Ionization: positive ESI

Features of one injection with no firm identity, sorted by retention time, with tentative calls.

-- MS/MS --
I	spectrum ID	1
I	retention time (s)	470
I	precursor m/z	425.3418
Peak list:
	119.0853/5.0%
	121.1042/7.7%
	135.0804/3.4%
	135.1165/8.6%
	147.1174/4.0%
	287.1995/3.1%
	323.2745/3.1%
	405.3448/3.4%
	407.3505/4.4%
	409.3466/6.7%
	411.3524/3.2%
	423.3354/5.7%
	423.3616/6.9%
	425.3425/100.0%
Tentative composition C29H45O2+.

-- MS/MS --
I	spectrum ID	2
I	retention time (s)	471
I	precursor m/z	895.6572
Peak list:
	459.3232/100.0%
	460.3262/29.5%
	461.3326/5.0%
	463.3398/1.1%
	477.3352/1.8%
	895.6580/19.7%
Tentative composition C60H88NaO4+.

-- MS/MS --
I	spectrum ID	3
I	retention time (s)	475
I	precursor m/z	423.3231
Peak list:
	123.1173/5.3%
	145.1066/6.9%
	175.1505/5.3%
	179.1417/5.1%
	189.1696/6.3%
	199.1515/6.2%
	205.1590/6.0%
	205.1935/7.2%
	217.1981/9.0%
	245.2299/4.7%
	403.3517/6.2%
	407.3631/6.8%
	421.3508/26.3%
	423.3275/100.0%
Low-mass fragments fit 123.1173 C9H15+. Formula: undetermined. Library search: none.

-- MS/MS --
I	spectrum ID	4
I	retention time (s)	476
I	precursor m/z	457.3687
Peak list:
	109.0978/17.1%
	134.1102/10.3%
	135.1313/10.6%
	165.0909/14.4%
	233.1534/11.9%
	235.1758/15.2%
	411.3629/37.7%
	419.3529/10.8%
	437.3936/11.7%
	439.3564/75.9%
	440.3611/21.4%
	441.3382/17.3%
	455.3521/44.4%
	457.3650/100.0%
Composition C30H49O3+; not identified further.

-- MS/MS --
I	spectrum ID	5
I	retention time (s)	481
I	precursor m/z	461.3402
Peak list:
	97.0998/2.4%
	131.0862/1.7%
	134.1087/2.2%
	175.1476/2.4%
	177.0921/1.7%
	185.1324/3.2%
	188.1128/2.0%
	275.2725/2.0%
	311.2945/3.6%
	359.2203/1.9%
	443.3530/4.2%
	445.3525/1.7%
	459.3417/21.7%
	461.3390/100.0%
Tentative composition C30H46NaO2+. Another ion of the same compound would help confirm this.

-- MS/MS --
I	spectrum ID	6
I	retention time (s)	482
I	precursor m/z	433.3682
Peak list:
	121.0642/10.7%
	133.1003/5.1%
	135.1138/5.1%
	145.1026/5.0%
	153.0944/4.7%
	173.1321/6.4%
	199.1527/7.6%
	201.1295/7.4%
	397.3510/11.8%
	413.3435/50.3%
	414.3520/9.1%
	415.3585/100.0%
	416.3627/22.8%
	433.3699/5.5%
Likely formula C28H48O3 ([M+H]+, ion C28H49O3+).

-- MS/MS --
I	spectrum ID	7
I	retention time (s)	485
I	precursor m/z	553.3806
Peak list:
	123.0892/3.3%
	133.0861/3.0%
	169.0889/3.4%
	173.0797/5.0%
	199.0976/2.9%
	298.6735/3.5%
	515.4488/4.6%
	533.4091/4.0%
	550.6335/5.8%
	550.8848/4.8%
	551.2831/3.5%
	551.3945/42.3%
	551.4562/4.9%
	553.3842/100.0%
Low-mass fragments fit 133.0861 C6H13O3+. Formula: undetermined. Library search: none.

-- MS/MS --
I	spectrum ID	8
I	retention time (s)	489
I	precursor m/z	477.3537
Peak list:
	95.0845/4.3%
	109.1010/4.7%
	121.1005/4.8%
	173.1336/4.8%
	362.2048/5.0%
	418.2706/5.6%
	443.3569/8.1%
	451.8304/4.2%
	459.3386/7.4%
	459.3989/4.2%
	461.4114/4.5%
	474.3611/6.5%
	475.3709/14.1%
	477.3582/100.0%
Low-mass fragments fit 121.1005 C9H13+, 109.1010 C8H13+. Formula: undetermined. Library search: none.

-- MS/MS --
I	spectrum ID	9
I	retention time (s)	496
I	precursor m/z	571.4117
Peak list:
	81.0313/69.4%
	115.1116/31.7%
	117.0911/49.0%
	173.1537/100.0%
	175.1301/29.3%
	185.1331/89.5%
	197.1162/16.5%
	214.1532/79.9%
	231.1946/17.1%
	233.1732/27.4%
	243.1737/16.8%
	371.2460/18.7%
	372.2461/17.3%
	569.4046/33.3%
Low-mass fragments fit 173.1537 C10H21O2+, 117.0911 C6H13O2+, 115.1116 C7H15O+. Formula: undetermined. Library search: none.

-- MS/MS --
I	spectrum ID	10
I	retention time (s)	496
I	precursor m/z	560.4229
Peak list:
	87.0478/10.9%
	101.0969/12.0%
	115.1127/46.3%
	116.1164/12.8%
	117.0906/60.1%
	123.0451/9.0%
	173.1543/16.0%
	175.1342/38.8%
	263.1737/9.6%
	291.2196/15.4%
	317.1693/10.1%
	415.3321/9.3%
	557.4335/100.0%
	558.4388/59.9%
Low-mass fragments fit 117.0906 C6H13O2+. Formula: undetermined. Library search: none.

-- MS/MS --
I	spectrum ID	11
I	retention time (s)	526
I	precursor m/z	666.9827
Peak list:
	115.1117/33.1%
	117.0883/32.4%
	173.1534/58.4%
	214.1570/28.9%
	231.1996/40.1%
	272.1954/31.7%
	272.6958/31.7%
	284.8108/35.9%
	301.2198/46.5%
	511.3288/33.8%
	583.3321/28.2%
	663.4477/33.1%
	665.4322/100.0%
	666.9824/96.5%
Low-mass fragments fit 173.1534 C10H21O2+, 115.1117 C7H15O+. Formula: undetermined. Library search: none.

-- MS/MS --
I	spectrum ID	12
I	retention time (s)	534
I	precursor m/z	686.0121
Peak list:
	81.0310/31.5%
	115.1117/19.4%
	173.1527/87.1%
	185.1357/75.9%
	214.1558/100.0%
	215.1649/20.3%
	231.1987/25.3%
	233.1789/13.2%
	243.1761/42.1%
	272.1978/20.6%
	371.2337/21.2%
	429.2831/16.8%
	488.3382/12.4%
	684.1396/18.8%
Low-mass fragments fit 115.1117 C7H15O+. Formula: undetermined. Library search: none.

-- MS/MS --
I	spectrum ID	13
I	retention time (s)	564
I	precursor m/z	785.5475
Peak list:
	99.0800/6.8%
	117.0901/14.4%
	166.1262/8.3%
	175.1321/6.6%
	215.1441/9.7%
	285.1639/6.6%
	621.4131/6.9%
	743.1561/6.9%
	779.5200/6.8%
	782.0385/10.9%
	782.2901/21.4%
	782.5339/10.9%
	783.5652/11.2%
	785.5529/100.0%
Formula: undetermined. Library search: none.
